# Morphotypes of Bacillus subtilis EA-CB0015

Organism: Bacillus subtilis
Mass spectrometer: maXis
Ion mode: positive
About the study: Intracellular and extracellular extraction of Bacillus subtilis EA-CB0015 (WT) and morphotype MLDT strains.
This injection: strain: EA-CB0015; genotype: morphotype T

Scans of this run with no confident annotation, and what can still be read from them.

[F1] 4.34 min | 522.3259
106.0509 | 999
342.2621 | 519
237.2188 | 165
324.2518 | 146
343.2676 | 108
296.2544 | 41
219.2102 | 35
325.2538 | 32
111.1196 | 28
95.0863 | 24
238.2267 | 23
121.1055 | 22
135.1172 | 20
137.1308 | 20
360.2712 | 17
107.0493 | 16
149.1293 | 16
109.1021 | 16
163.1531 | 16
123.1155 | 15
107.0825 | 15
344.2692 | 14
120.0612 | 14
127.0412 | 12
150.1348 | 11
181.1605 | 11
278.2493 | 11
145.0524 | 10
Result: C25H48NO10+; most likely C25H47NO10 as [M+H]+. No structure assigned.
Assigned peaks: 106.0509 C3H8NO3+; 324.2518 C19H34NO3+ (loss of C6H14O7); 342.2621 C19H36NO4+ (loss of C6H12O6)

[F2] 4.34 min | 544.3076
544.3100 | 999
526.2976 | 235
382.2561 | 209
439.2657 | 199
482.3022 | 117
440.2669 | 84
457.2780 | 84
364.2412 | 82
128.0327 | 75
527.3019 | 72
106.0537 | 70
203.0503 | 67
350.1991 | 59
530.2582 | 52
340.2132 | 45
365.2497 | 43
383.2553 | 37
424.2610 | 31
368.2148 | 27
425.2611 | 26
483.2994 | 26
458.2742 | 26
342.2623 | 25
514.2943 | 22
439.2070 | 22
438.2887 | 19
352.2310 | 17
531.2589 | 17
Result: C25H47NNaO10+; most likely C25H47NO10 as [M+Na]+. No structure assigned. Another ion of the same compound would help confirm this.
Assigned peaks: 128.0327 C3H7NNaO3+; 352.2310 C16H34NO7+ (loss of C9H13NaO3); 382.2561 C19H37NNaO5+ (loss of C6H10O5); 438.2887 C24H40NO6+ (loss of CH7NaO4); 439.2657 C22H40NaO7+ (loss of C3H7NO3); 526.2976 C25H45NNaO9+ (loss of H2O); 544.3100 C25H47NNaO10+ precursor

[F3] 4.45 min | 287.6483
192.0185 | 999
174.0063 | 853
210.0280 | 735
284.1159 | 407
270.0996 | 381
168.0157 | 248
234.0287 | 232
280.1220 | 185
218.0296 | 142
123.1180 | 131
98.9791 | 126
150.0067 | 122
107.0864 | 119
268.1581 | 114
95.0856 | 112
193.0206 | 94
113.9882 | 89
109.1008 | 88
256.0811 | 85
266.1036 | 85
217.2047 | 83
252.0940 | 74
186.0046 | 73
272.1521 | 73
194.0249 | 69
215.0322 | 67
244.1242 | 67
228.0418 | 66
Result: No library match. No confident formula.

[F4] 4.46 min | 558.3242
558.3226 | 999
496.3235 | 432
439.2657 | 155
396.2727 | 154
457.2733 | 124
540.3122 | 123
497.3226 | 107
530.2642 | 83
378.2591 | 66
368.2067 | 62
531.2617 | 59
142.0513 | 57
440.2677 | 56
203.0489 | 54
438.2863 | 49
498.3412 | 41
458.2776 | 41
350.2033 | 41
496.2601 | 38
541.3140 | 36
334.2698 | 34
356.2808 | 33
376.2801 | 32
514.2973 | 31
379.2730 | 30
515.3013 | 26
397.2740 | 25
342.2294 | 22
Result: C26H49NNaO10+; most likely C26H49NO10 as [M+Na]+. No structure assigned. Another ion of the same compound would help confirm this.
Assigned peaks: 142.0513 C6H8NO3+; 334.2698 C19H37NNaO2+; 342.2294 C18H32NO5+; 368.2067 C17H31NNaO6+ (loss of C9H18O4); 376.2801 C21H39NNaO3+ (loss of C5H10O7); 378.2591 C20H37NNaO4+ (loss of C6H12O6); 379.2730 C19H39O7+ (loss of C7H10NNaO3); 396.2727 C20H39NNaO5+ (loss of C6H10O5); 439.2657 C22H40NaO7+ (loss of C4H9NO3); 496.3235 C25H47NNaO7+ (loss of CH2O3); 514.2973 C24H45NNaO9+ (loss of C2H4O); 540.3122 C26H47NNaO9+ (loss of H2O); 558.3226 C26H49NNaO10+ precursor

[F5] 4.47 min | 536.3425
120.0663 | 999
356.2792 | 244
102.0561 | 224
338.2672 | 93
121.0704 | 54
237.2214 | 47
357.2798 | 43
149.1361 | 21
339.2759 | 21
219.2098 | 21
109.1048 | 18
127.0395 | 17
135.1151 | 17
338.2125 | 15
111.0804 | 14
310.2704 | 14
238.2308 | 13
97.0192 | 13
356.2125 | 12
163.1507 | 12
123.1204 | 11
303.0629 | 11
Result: C26H50NO10+; most likely C26H49NO10 as [M+H]+. No structure assigned.
Assigned peaks: 102.0561 C4H8NO2+; 120.0663 C4H10NO3+; 237.2214 C16H29O+; 338.2672 C20H36NO3+ (loss of C6H14O7); 356.2792 C20H38NO4+ (loss of C6H12O6)

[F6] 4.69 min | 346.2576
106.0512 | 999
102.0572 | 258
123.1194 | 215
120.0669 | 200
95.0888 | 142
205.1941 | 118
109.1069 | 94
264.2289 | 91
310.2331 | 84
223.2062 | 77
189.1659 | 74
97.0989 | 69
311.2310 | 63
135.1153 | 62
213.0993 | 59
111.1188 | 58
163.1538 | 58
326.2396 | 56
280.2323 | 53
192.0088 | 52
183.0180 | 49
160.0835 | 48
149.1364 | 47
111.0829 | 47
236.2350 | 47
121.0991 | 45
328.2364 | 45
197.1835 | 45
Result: C18H36NO5+; most likely C18H35NO5 as [M+H]+. No structure assigned. A better scan would help confirm this.
Assigned peaks: 106.0512 C3H8NO3+; 120.0669 C4H10NO3+; 189.1659 C14H21+ (loss of C4H15NO5); 205.1941 C15H25+ (loss of C3H11NO5); 223.2062 C15H27O+ (loss of C3H9NO4)

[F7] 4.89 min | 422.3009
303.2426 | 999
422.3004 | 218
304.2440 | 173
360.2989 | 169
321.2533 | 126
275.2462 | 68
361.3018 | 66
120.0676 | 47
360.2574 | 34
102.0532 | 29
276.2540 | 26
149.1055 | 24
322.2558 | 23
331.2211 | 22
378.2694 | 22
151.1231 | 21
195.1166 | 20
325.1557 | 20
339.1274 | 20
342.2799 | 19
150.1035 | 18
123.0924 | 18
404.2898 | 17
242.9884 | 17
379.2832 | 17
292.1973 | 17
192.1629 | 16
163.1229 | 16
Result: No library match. Tentative formulas, best first: C23H40N3O4+ (score 0.81, explains 73%). Top candidate: [M+H]+ of C23H39N3O4. Under C23H40N3O4+: assigned ions: 321.2533 C19H33N2O2+, 303.2426 C19H31N2O+.

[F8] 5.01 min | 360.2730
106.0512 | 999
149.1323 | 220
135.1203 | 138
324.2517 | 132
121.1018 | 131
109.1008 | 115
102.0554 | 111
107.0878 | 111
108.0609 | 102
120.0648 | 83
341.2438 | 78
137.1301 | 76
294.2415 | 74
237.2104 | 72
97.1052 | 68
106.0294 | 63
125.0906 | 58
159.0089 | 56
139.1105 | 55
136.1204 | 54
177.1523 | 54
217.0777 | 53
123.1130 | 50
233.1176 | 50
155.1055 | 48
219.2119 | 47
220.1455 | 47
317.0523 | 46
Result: Ion formula probably C19H38NO5+.
Assigned peaks: 102.0554 C4H8NO2+; 106.0294 C6H4NO+; 106.0512 C3H8NO3+; 109.1008 C8H13+; 120.0648 C4H10NO3+; 121.1018 C9H13+; 149.1323 C11H17+; 219.2119 C16H27+ (loss of C3H11NO5); 294.2415 C18H32NO2+ (loss of CH6O3); 324.2517 C19H34NO3+ (loss of 2 H2O)

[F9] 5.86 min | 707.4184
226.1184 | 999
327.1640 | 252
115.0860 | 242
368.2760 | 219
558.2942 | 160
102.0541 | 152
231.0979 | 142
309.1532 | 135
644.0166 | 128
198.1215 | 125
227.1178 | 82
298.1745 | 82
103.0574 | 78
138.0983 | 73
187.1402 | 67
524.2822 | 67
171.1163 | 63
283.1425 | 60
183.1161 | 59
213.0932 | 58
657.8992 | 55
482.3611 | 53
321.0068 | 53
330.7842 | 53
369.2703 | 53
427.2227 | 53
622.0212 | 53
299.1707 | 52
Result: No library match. No confident formula. Fragments with one fitting formula: 115.0860 C5H11N2O+, 102.0541 C4H8NO2+.

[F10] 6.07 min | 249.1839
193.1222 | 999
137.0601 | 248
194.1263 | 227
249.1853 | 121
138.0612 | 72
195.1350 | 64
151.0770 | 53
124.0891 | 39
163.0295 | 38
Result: [M+H]+ of C16H24O2, probably 3',5'-Bis(tert-butyl)-4'-hydroxyacetophenone, CC(=O)c1cc(C(C)(C)C)c(O)c(C(C)(C)C)c1.
Candidates for C16H24O2 [M+H]+, with the chance of each: 3',5'-Bis(tert-butyl)-4'-hydroxyacetophenone, CC(=O)c1cc(C(C)(C)C)c(O)c(C(C)(C)C)c1 (86%); 1-(3,5-dibutyl-4-hydroxyphenyl)ethanone, CCCCc1cc(C(C)=O)cc(CCCC)c1O (4%); not listed (10%)
Assigned peaks: 137.0601 C8H9O2+ (loss of C8H16); 151.0770 C9H11O2+ (loss of C7H14); 193.1222 C12H17O2+ from *c1cc(C(C)=O)cc(C(C)(C)C)c1O; 249.1853 C16H25O2+ precursor

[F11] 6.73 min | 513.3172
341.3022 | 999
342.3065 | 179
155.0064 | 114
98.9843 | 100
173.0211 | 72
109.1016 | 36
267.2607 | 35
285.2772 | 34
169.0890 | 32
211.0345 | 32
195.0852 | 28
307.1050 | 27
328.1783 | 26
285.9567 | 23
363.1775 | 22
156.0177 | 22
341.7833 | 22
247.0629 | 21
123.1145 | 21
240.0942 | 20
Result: The ion is C24H50O9P+. A better scan would help confirm this.

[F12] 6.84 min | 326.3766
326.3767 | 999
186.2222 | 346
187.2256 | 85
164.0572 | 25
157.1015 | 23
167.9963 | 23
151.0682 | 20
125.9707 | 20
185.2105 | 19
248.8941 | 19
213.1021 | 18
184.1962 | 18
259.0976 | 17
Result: [M]+ of C22H48N; a weak lead is Didecyl-dimethylammonium, CCCCCCCCCC[N+](C)(C)CCCCCCCCCC or something close to it. A better scan would help confirm this.
Candidates for C22H48N [M]+, with the chance of each: Didecyl-dimethylammonium, CCCCCCCCCC[N+](C)(C)CCCCCCCCCC (59%); decyl-dimethyl-(8-methylnonyl)azanium, CCCCCCCCCC[N+](C)(C)CCCCCCCC(C)C (4%); not listed (37%)
Assigned peaks: 186.2222 C12H28N+ (loss of C10H20); 326.3767 C22H48N+ precursor

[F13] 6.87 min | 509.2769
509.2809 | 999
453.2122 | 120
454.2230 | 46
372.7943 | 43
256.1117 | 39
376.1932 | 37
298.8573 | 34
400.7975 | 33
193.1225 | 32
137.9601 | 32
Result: Ion formula probably C29H43NaO4P+. Another ion of the same compound would help confirm this.

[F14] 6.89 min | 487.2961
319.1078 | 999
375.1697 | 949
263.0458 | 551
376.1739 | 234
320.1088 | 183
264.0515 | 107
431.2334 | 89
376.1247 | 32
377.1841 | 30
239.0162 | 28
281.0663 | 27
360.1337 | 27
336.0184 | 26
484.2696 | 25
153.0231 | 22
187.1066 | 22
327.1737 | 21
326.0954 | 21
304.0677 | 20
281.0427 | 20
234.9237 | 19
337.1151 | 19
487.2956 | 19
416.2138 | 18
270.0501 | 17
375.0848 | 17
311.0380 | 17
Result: [M+H]+ of C29H43O4P; best candidate, uncertain: CC(C)(C)c1cc2c(c(C(C)(C)C)c1)OP(=O)(O)Oc1c(cc(C(C)(C)C)cc1C(C)(C)C)C2.
Candidates for C29H43O4P [M+H]+, with the chance of each: CC(C)(C)c1cc2c(c(C(C)(C)C)c1)OP(=O)(O)Oc1c(cc(C(C)(C)C)cc1C(C)(C)C)C2 (52%); CC(C)(C)c1ccc2c(C(C)(C)C)c1Cc1c(C(C)(C)C)ccc(c1C(C)(C)C)OP(=O)(O)O2 (4%); COP1(=O)Oc2c(cc(C(C)(C)C)cc2C(C)(C)C)-c2cc(C(C)(C)C)cc(C(C)(C)C)c2O1 (4%); CC(C)(C)c1cc2c(c(C(C)(C)C)c1)Cc1c(cc(C(C)(C)C)cc1C(C)(C)C)OP(=O)(O)O2 (4%); not listed (36%)
Assigned peaks: 263.0458 C13H12O4P+; 319.1078 C17H20O4P+ (loss of C12H24); 375.1697 C21H28O4P+ (loss of C8H16); 431.2334 C25H36O4P+ (loss of C4H8); 487.2956 C29H44O4P+ precursor

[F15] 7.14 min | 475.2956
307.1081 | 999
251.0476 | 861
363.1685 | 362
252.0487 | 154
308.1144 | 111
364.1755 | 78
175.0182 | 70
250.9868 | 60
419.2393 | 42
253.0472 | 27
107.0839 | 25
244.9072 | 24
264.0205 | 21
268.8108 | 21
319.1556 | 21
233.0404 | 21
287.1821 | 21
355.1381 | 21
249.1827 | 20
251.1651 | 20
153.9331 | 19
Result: C28H44O4P+; most likely C28H43O4P as [M+H]+. No structure assigned. Likely class: Organic phosphoric acids and derivatives.
Candidates for C28H43O4P [M+H]+, with the chance of each: bis(2,4-ditert-butylphenyl) hydrogen phosphate, CC(C)(C)c1ccc(OP(=O)(O)Oc2ccc(C(C)(C)C)cc2C(C)(C)C)c(C(C)(C)C)c1 (30%); bis(2,6-ditert-butylphenyl) hydrogen phosphate, CC(C)(C)c1cccc(C(C)(C)C)c1OP(=O)(O)Oc1c(C(C)(C)C)cccc1C(C)(C)C (7%); CC(C)(C)CC(C)(C)c1ccc(OP(=O)(O)Oc2ccc(C(C)(C)CC(C)(C)C)cc2)cc1 (4%); bis(3,5-ditert-butylphenyl) hydrogen phosphate, CC(C)(C)c1cc(OP(=O)(O)Oc2cc(C(C)(C)C)cc(C(C)(C)C)c2)cc(C(C)(C)C)c1 (3%); not listed (56%)
Assigned peaks: 307.1081 C16H20O4P+ (loss of C12H24); 419.2393 C24H36O4P+ (loss of C4H8)

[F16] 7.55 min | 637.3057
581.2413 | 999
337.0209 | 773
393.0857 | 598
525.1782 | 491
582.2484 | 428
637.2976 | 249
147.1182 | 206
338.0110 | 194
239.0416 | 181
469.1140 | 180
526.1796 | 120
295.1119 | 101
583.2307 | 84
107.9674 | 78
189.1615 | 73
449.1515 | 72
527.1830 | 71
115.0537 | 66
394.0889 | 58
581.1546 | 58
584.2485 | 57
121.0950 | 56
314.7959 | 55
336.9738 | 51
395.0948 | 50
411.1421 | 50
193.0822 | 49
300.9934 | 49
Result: Ion formula probably C33H51O8P2+.
Candidates for C33H50O8P2 [M+H]+, with the chance of each: CC(C)(C)c1ccc(OP2(=O)OCC3(CO2)COP(=O)(Oc2ccc(C(C)(C)C)cc2C(C)(C)C)OC3)c(C(C)(C)C)c1 (47%); not listed (53%)
Assigned peaks: 115.0537 C9H7+; 147.1182 C11H15+; 393.0857 C15H23O8P2+; 449.1515 C19H31O8P2+ (loss of C14H20); 525.1782 C25H35O8P2+ (loss of C8H16); 581.2413 C29H43O8P2+ (loss of C4H8)

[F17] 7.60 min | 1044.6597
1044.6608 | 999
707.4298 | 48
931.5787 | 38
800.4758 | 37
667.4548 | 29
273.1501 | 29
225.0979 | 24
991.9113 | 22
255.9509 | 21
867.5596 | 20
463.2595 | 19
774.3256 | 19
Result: Likely Surfactin B, CC(C)CCCCCCCCC1CC(=O)NC(CCC(=O)O)C(=O)NC(CC(C)C)C(=O)NC(CC(C)C)C(=O)NC(C(C)C)C(=O)NC(CC(=O)O)C(=O)NC(CC(C)C)C(=O)NC(CC(C)C)C(=O)O1 or a close isomer (C52H91N7O13, [M+Na]+).
Candidates for C52H91N7O13 [M+Na]+, with the chance of each: Surfactin B, CC(C)CCCCCCCCC1CC(=O)NC(CCC(=O)O)C(=O)NC(CC(C)C)C(=O)NC(CC(C)C)C(=O)NC(C(C)C)C(=O)NC(CC(=O)O)C(=O)NC(CC(C)C)C(=O)NC(CC(C)C)C(=O)O1 (28%); Surfactin, CCCCCCCCCCCC1CC(=O)NC(CCC(=O)O)C(=O)NC(CC(C)C)C(=O)NC(CC(C)C)C(=O)NC(C(C)C)C(=O)NC(CC(=O)O)C(=O)NC(CC(C)C)C(=O)NC(CC(C)C)C(=O)O1 (4%); not listed (68%)

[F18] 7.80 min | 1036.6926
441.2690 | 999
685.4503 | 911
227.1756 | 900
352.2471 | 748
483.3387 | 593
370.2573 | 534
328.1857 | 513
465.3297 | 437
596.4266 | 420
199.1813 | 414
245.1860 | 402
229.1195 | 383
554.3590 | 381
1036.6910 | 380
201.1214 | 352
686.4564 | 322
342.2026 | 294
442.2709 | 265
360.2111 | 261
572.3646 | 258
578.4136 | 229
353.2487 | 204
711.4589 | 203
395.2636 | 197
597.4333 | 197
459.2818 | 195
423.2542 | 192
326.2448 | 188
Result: C53H94N7O13+; most likely C53H93N7O13 as [M+H]+. No structure assigned.
Candidates for C53H93N7O13 [M+H]+, with the chance of each: Surfactin C, CC(C)CCCCCCCCCC1CC(O)=NC(CCC(=O)O)C(O)=NC(CC(C)C)C(O)=NC(CC(C)C)C(O)=NC(C(C)C)C(O)=NC(CC(=O)O)C(O)=NC(CC(C)C)C(O)=NC(CC(C)C)C(=O)O1 (11%); CCCCCCCCCCCCC1CC(=O)NC(CCC(=O)O)C(=O)NC(CC(C)C)C(=O)NC(CC(C)C)C(=O)NC(C(C)C)C(=O)NC(CC(=O)O)C(=O)NC(CC(C)C)C(=O)NC(CC(C)C)C(=O)O1 (11%); CCC(C)CCCCCCCCC1CC(O)=NC(CCC(=O)O)C(O)=NC(CC(C)C)C(O)=NC(CC(C)C)C(O)=NC(C(C)C)C(O)=NC(CC(=O)O)C(O)=NC(CC(C)C)C(O)=NC(CC(C)C)C(=O)O1 (6%); CC(C)CCCCCCCCCCC1OC(=O)C(CC(C)C)NC(=O)C(CC(C)C)NC(=O)C(CC(=O)O)NC(=O)C(C(C)C)NC(=O)C(CC(C)C)NC(=O)C(CC(C)C)NC(=O)C(CCC(=O)O)NC1=O (4%); not listed (68%)
Assigned peaks: 199.1813 C11H23N2O+; 227.1756 C12H23N2O2+; 245.1860 C12H25N2O3+; 326.2448 C17H32N3O3+; 1036.6910 C53H94N7O13+ precursor

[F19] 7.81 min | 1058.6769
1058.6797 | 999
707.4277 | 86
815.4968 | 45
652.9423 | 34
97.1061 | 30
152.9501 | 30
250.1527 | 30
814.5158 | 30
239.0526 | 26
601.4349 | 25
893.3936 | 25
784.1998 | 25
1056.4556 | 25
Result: C53H93N7NaO13+; most likely C53H93N7O13 as [M+Na]+. No structure assigned. A better scan would help confirm this.
Candidates for C53H93N7O13 [M+Na]+, with the chance of each: Surfactin C, CC(C)CCCCCCCCCC1CC(O)=NC(CCC(=O)O)C(O)=NC(CC(C)C)C(O)=NC(CC(C)C)C(O)=NC(C(C)C)C(O)=NC(CC(=O)O)C(O)=NC(CC(C)C)C(O)=NC(CC(C)C)C(=O)O1 (4%); CCCCCCCCCCCCC1CC(=O)NC(CCC(=O)O)C(=O)NC(CC(C)C)C(=O)NC(CC(C)C)C(=O)NC(C(C)C)C(=O)NC(CC(=O)O)C(=O)NC(CC(C)C)C(=O)NC(CC(C)C)C(=O)O1 (3%); CCC(C)CCCCCCCCC1CC(O)=NC(CCC(=O)O)C(O)=NC(CC(C)C)C(O)=NC(CC(C)C)C(O)=NC(C(C)C)C(O)=NC(CC(=O)O)C(O)=NC(CC(C)C)C(O)=NC(CC(C)C)C(=O)O1 (3%); CCC(C)CCCCCCCCC1CC(=O)NC(CCC(=O)O)C(=O)NC(CC(C)C)C(=O)NC(CC(C)C)C(=O)NC(C(C)C)C(=O)NC(CC(=O)O)C(=O)NC(CC(C)C)C(=O)NC(C(C)CC)C(=O)O1 (3%); not listed (87%)
